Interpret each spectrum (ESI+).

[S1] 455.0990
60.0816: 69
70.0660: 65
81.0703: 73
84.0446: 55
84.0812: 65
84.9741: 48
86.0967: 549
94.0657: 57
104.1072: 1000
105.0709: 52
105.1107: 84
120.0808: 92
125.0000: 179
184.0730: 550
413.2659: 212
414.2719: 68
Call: By mass alone: 105.0709 C8H9+, 104.1072 C5H14NO+, 94.0657 C6H8N+, 86.0967 C5H12N+, 84.0812 C5H10N+, 84.0446 C4H6NO+, 81.0703 C6H9+, 70.0660 C4H8N+, 60.0816 C3H10N+. No confident formula. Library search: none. Observed at 251 s.

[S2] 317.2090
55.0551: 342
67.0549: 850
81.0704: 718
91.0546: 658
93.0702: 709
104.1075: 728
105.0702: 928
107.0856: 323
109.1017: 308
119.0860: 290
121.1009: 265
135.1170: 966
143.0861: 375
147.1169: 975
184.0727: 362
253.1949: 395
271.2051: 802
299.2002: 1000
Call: Mass differences fit H2O to 299.2002, CH2O2 to 271.2051, CH2O2 + H2O to 253.1949. By mass alone: 143.0861 C11H11+, 135.1170 C10H15+, 119.0860 C9H11+, 109.1017 C8H13+, 107.0856 C8H11+, 105.0702 C8H9+, 104.1075 C5H14NO+, 93.0702 C7H9+, 91.0546 C7H7+, 81.0704 C6H9+, 67.0549 C5H7+, 55.0551 C4H7+. No confident formula. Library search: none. Observed at 251 s.

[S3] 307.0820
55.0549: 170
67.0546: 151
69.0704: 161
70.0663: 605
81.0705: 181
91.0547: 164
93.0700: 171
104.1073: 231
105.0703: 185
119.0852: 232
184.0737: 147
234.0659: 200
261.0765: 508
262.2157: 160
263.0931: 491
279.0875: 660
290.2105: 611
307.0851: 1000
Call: Mass differences fit CO to 279.0875, CO2 to 263.0931, CH2O2 to 261.0765. By mass alone: 105.0703 C8H9+, 104.1073 C5H14NO+, 93.0700 C7H9+, 91.0547 C7H7+, 81.0705 C6H9+, 70.0663 C4H8N+, 69.0704 C5H9+, 67.0546 C5H7+, 55.0549 C4H7+. No confident formula. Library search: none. Observed at 251 s.

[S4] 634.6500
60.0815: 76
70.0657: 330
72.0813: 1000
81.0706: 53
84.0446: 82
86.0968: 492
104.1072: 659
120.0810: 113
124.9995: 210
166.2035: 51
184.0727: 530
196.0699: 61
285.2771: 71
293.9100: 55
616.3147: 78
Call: By mass alone: 120.0810 C8H10N+, 104.1072 C5H14NO+, 86.0968 C5H12N+, 84.0446 C4H6NO+, 81.0706 C6H9+, 72.0813 C4H10N+, 70.0657 C4H8N+, 60.0815 C3H10N+. No confident formula. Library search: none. Observed at 251 s.

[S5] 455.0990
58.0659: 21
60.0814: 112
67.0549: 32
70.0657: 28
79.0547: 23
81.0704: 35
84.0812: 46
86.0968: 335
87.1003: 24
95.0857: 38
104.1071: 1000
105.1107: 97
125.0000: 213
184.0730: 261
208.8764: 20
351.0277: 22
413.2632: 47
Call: By mass alone: 104.1071 C5H14NO+, 86.0968 C5H12N+, 60.0814 C3H10N+. No confident formula. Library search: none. Observed at 250 s.

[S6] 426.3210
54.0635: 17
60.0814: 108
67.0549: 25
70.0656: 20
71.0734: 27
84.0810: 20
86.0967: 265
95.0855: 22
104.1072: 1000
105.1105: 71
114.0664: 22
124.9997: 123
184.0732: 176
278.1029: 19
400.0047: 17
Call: By mass alone: 104.1072 C5H14NO+, 86.0967 C5H12N+, 60.0814 C3H10N+. Tentative formulas, best first: C24H44NO5+, score 0.58. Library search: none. Observed at 249 s.

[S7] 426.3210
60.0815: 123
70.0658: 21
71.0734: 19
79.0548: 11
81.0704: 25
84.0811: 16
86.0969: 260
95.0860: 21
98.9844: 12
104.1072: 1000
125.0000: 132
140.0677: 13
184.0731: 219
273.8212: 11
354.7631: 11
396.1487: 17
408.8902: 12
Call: By mass alone: 104.1072 C5H14NO+, 86.0969 C5H12N+, 60.0815 C3H10N+. No confident formula. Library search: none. Observed at 250 s.

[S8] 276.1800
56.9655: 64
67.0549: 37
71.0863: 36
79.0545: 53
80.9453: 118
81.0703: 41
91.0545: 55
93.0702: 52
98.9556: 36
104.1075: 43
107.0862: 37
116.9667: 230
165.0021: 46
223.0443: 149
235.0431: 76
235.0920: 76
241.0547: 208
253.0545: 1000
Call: By mass alone: 93.0702 C7H9+, 91.0545 C7H7+, 79.0545 C6H7+. No confident formula. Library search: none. Observed at 251 s.

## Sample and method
Sample origin: Papio
Instrument: Q Exactive
Preparation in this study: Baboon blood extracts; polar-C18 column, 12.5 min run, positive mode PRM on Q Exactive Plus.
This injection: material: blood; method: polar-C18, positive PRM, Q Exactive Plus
Study: Massive UTEP BB Pos PRM 04192019
